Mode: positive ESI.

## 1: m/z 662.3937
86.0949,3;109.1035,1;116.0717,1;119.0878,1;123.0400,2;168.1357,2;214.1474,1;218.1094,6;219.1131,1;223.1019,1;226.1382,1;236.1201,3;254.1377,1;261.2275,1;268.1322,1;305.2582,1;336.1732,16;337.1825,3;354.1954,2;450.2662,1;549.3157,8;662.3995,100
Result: Tentatively Enniatin B, CC(C)C1OC(=O)C(C(C)C)N(C)C(=O)C(C(C)C)OC(=O)C(C(C)C)N(C)C(=O)C(C(C)C)OC(=O)C(C(C)C)N(C)C1=O (C33H57N3O9, [M+Na]+). Likely class: Peptidomimetics. Confidence 0.56. tR 4.2 min.
Peak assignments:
  86.0949: C5H12N+
  116.0717: C5H10NO2+
  168.1357: C8H19NNaO+
  226.1382: C7H20N3O5+
  236.1201: C15H14N3+
  261.2275: C15H30N2Na+
  662.3995: C33H57N3NaO9+ (precursor)
Ranked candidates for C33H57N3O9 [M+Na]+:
  Enniatin B, CC(C)C1OC(=O)C(C(C)C)N(C)C(=O)C(C(C)C)OC(=O)C(C(C)C)N(C)C(=O)C(C(C)C)OC(=O)C(C(C)C)N(C)C1=O, p=0.56
  CCC(C)C1OC(=O)C(C(C)C)N(C)C(=O)C(C(C)C)OC(=O)C(C(C)C)N(C)C(=O)C(C(C)C)OC(=O)C(C(C)C)NC1=O, p=0.05
  CCC(C)C1OC(=O)C(C(C)C)N(C)C(=O)C(C(C)C)OC(=O)C(C(C)C)NC(=O)C(C(C)C)OC(=O)C(C(C)C)N(C)C1=O, p=0.04
  CCC(C)C1C(=O)OC(C(C)C)C(=O)N(C)C(CC)C(=O)OC(C(C)C)C(=O)N(C)C(C(C)C)C(=O)OC(C(C)C)C(=O)N1C (in silico), p=0.03
  other, p=0.32

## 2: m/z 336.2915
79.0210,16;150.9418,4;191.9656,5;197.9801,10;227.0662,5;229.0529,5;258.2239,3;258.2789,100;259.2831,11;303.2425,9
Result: Ion formula probably C21H38NO2+. tR 3.8 min.

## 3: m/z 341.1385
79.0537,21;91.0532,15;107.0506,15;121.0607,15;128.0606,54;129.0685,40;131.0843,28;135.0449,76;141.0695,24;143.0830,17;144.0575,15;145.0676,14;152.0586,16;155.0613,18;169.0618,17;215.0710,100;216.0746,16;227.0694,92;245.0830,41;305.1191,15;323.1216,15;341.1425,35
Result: Ion formula probably C20H21O5+. Confidence 0.57. tR 2.8 min.
Peak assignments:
  79.0537: C6H7+
  91.0532: C7H7+
  107.0506: C7H7O+
  129.0685: C10H9+
  131.0843: C10H11+
  135.0449: C8H7O2+
  141.0695: C11H9+
  215.0710: C13H11O3+ loss of C7H10O2
  227.0694: C14H11O3+ loss of C6H10O2
  245.0830: C14H13O4+ loss of C6H8O
  305.1191: C20H17O3+ loss of 2 H2O
  341.1425: C20H21O5+ (precursor)

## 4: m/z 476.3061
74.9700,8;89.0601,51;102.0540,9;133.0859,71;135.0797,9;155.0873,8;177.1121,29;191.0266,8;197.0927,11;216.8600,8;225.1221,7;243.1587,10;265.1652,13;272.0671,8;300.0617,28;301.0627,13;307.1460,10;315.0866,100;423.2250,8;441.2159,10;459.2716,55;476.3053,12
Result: Ion formula probably C20H46NO11+. tR 2.0 min.

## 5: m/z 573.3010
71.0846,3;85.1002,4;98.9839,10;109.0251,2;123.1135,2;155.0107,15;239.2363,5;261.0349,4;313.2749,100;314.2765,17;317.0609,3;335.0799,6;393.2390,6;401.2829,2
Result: Probably LPI 16:0, C25H49O12P, as [M+H]+. Confidence 0.89. tR 3.7 min.
Peak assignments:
  98.9839: H4O4P+
  155.0107: C3H8O5P+
  239.2363: C16H31O+
  313.2749: C19H37O3+
  393.2390: C19H38O6P+ loss of C6H12O6

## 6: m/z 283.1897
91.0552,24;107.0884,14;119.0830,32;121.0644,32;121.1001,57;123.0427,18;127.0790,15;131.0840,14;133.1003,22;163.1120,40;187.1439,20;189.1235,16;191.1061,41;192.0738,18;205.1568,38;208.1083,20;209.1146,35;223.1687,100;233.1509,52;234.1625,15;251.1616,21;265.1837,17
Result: Likely formula C16H26O4 ([M+H]+, ion C16H27O4+). Confidence 0.80. tR 3.2 min.
Peak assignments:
  91.0552: C7H7+ loss of C9H20O4
  121.0644: C8H9O+ loss of C8H18O3
  121.1001: C9H13+ loss of C7H14O4
  123.0427: C7H7O2+ loss of C9H20O2
  131.0840: C10H11+ loss of C6H16O4
  133.1003: C10H13+ loss of C6H14O4
  163.1120: C11H15O+ loss of C5H12O3
  205.1568: C14H21O+ loss of C2H6O3
  223.1687: C14H23O2+ loss of C2H4O2
  233.1509: C15H21O2+ loss of CH6O2
  251.1616: C15H23O3+ loss of CH4O
Ranked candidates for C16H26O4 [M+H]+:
  COC(=O)CC(C)C1(C(=O)C(C)C)CCC(C)C(=O)C1 (in silico), p=0.11
  other, p=0.89

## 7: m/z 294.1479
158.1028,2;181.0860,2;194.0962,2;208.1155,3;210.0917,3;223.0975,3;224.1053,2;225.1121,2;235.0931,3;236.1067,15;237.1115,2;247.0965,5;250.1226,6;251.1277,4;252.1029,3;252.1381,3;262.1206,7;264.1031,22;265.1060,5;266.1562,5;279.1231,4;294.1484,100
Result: Likely formula C19H19NO2 ([M+H]+, ion C19H20NO2+). Confidence 0.88. tR 2.9 min.
Peak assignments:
  194.0962: C14H12N+ loss of C5H8O2
  210.0917: C14H12NO+ loss of C5H8O
  224.1053: C15H14NO+ loss of C4H6O
  236.1067: C16H14NO+ loss of C3H6O
  250.1226: C17H16NO+ loss of C2H4O
  252.1029: C16H14NO2+ loss of C3H6
  252.1381: C17H18NO+ loss of C2H2O
  262.1206: C18H16NO+ loss of CH4O
  264.1031: C17H14NO2+ loss of C2H6
  266.1562: C18H20NO+ loss of CO
  294.1484: C19H20NO2+ (precursor)

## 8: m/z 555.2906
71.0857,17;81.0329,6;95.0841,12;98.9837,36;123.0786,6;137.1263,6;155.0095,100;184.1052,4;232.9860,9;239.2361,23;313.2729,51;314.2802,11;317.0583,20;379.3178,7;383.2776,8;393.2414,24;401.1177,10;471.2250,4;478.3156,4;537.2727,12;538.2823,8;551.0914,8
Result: A weak lead: LPI 16:0, C25H49O12P, [M+H-H2O]+. Confidence 0.51. tR 3.7 min.
Peak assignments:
  71.0857: C5H11+
  81.0329: C5H5O+
  95.0841: C7H11+
  98.9837: H4O4P+
  123.0786: C8H11O+
  155.0095: C3H8O5P+
  232.9860: C7H6O7P+
  239.2361: C16H31O+
  313.2729: C19H37O3+
  379.3178: C24H43O3+ loss of CH5O8P
  383.2776: C22H39O5+ loss of C3H9O6P
  393.2414: C19H38O6P+ loss of C6H10O5
  401.1177: C14H26O11P+ loss of C11H22

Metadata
Mass spectrometer: Maxis II HD Bruker q-TOF
Preparation in this study: Pooled pure compounds per plate column, analysed by LC-ESI-MS/MS on a Maxis II HD Bruker q-TOF in positive mode with one LC method.
Run type: standard
Material: 5-butylpyridine-2-carboxylic acid
Dataset: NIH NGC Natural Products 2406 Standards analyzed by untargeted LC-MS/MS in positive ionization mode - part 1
Tags: Natural Products, NIH, Standards, Spectral libraries, Pure compounds
